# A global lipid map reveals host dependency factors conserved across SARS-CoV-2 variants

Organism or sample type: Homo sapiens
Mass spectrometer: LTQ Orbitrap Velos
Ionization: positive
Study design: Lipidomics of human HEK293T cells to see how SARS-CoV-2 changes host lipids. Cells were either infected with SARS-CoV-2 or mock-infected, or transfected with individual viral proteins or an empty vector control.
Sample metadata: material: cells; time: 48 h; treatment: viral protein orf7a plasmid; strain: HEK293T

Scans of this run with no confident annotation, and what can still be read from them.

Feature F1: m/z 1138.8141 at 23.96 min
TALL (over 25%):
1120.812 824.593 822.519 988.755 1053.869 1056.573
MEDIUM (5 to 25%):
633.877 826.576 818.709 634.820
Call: Ion formula probably C60H114NO18+. The selected precursor is its M+2 isotope peak.

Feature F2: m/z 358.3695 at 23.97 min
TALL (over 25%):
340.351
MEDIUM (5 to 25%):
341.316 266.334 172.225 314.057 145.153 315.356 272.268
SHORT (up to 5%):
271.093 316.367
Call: Ion formula probably C22H48NO2+.

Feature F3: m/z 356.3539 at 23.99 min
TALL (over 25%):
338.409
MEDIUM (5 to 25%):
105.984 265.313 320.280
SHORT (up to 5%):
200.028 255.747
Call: Composition C22H46NO2+; not identified further. Some main peaks are unassigned, so the spectrum may be mixed.

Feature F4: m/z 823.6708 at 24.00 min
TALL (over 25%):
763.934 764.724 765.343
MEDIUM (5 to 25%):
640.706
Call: Composition C46H93N2NaO6P+; not identified further. This scan alone may not settle the call. Some main peaks are unassigned, so the spectrum may be mixed.

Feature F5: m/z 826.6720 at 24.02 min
TALL (over 25%):
184.074 [C5H15NO4P+]
MEDIUM (5 to 25%):
642.609 766.592 [C45H83O7P+•] 146.983 767.593 620.611 641.607 [C47H77+] 643.611
Call: Ion C48H93NO7P+, likely [M+H]+ of C48H92NO7P; structure open. (p = 0.89)

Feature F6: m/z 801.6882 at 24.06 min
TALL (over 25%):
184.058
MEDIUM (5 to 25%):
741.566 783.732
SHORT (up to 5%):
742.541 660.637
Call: Ion formula probably C46H94N2O6P+. This scan alone may not settle the call. Some main peaks are unassigned, so the spectrum may be mixed.

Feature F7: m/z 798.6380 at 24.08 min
TALL (over 25%):
739.566 [C41H81NaO7P+ (C3H9N lost)] 798.642 [precursor] 593.591 [C39H77O3+]
MEDIUM (5 to 25%):
146.983 [C2H5NaO4P+] 615.573
Call: Likely the lipid PC O-36:0 (C44H90NO7P, [M+Na]+). (p = 0.76)

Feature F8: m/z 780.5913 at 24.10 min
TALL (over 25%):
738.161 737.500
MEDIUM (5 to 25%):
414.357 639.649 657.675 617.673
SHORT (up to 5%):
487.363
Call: Ion formula probably C43H84NNaO7P+. This ion alone may not settle the call. Some main peaks are unassigned, so the spectrum may be mixed.

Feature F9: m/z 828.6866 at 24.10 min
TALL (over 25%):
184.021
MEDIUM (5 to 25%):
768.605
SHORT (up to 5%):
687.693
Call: Ion formula probably C48H95NO7P+. This scan alone may not settle the call. Some main peaks are unassigned, so the spectrum may be mixed.

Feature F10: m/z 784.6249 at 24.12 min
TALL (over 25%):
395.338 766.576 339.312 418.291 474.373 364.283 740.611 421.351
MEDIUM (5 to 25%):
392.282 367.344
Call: Ion formula probably C45H87NO7P+.

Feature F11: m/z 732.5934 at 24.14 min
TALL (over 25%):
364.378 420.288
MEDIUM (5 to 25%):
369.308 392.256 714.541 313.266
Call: Ion formula probably C41H83NO7P+. Some main peaks are unassigned, so the spectrum may be mixed.

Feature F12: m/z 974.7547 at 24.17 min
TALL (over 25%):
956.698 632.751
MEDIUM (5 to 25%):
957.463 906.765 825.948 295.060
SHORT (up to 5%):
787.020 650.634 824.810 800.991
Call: Ion formula probably C54H104NO13+. This scan alone may not settle the call. Some main peaks are unassigned, so the spectrum may be mixed.

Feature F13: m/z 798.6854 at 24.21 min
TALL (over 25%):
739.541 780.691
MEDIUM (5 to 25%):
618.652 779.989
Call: Ion formula probably C47H92NO8+. This scan alone may not settle the call. Some main peaks are unassigned, so the spectrum may be mixed.

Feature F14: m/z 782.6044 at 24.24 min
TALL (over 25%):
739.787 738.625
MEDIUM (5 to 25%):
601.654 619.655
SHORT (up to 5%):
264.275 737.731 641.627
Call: Ion formula probably C43H86NNaO7P+. This scan alone may not settle the call. Some main peaks are unassigned, so the spectrum may be mixed.

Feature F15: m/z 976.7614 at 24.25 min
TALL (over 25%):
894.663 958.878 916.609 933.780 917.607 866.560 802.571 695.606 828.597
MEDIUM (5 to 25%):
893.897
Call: Ion formula probably C54H104NO13+. The selected precursor is its M+2 isotope peak.

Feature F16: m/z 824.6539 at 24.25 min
TALL (over 25%):
765.582 [C43H83NaO7P+ (C3H9N lost)] 184.074 146.983 [C2H5NaO4P+] 619.606 641.591 [C43H77O3+]
MEDIUM (5 to 25%):
824.664 [precursor] 640.605 185.078 764.593
Call: Ion formula probably C46H92NNaO7P+. Likely class: Glycerophospholipids. (p = 0.64)

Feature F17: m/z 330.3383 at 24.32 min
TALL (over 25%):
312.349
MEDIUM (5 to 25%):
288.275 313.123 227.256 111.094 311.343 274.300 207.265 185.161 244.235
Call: Ion formula probably C20H44NO2+. Some main peaks are unassigned, so the spectrum may be mixed.

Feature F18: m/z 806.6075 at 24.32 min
TALL (over 25%):
164.009 [C2H8NNaO4P+] 763.565 [C43H81NaO7P+ (C2H5N lost)] 120.967 307.301 [C21H39O+] 665.587 [C43H78NaO3+] 495.287 [C25H45NaO6P+] 806.596 643.606
MEDIUM (5 to 25%):
95.086 [C7H11+] 145.998 [C2H6NNaO3P+]
Call: Ion formula probably C45H86NNaO7P+. (p = 0.65)

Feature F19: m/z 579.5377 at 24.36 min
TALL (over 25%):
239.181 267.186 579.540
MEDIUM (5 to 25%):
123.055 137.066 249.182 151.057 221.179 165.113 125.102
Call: Composition C37H71O4+; not identified further. This scan alone may not settle the call.

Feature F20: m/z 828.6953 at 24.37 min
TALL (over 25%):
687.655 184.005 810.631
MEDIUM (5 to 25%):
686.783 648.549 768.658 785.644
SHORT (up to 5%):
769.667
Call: Ion formula probably C48H94NO9+. This scan alone may not settle the call.

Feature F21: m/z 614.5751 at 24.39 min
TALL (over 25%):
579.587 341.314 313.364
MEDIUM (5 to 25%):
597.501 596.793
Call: Ion formula probably C37H76NO5+. Some main peaks are unassigned, so the spectrum may be mixed.

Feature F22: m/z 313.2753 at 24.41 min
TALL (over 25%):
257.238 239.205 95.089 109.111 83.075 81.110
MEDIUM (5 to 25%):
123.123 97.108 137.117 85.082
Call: Ion formula probably C19H37O3+. This scan alone may not settle the call. Some main peaks are unassigned, so the spectrum may be mixed.

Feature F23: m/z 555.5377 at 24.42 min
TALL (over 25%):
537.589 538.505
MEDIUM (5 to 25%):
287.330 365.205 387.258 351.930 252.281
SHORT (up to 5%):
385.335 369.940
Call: Ion formula probably C35H71O4+. This ion alone may not settle the call. Some main peaks are unassigned, so the spectrum may be mixed.

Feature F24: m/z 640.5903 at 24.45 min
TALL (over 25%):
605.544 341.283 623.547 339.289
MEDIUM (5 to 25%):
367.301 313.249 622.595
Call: Ion formula probably C39H78NO5+. This scan alone may not settle the call.

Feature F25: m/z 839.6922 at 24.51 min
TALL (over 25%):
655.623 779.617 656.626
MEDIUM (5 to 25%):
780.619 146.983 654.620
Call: A weak lead: SM 42:1;O2, C47H95N2O6P, [M+Na]+. The selected precursor is its M+2 isotope peak. (p = 0.51)

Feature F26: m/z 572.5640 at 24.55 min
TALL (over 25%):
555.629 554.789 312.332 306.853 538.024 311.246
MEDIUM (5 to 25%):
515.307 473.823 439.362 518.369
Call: Ion formula probably C35H74NO4+. This scan alone may not settle the call.

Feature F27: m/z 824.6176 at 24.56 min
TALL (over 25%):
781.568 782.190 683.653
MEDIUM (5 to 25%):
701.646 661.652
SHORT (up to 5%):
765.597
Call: Composition C45H88NNaO8P+; not identified further. This scan alone may not settle the call.

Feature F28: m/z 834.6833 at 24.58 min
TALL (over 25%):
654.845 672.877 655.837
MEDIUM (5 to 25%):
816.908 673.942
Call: Composition C48H93NNaO8+; not identified further. This ion alone may not settle the call.

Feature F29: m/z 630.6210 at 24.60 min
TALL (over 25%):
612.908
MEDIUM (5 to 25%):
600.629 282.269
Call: Composition C42H80NO2+; not identified further. This scan alone may not settle the call. Some main peaks are unassigned, so the spectrum may be mixed.

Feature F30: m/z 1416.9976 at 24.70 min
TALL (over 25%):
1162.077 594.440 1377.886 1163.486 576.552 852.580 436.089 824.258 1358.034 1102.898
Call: Ion formula probably C77H144NO17P2+.

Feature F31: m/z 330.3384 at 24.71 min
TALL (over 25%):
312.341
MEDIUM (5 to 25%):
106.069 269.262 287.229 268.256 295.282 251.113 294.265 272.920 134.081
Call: Ion formula probably C20H44NO2+. Some main peaks are unassigned, so the spectrum may be mixed.

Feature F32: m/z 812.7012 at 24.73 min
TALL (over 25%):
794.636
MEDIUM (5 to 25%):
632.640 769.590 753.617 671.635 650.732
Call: Composition C48H94NO8+; not identified further. This scan alone may not settle the call. Some main peaks are unassigned, so the spectrum may be mixed.

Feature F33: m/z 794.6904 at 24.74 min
TALL (over 25%):
614.610 [C38H80NO4+] 264.240 632.572
MEDIUM (5 to 25%):
616.642 [C42H82NO+] 751.576
Call: Ion C48H92NO7+, likely [M+H-H2O]+ of C48H93NO8; structure open. This scan alone may not settle the call. (p = 0.92)

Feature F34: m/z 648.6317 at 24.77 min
TALL (over 25%):
262.254 [C18H32N+] 280.266 [C18H34NO+]
MEDIUM (5 to 25%):
264.270 [C18H34N+] 250.253
Call: Ion C42H82NO3+, likely [M+H]+ of C42H81NO3; structure open. This scan alone may not settle the call. (p = 0.93)
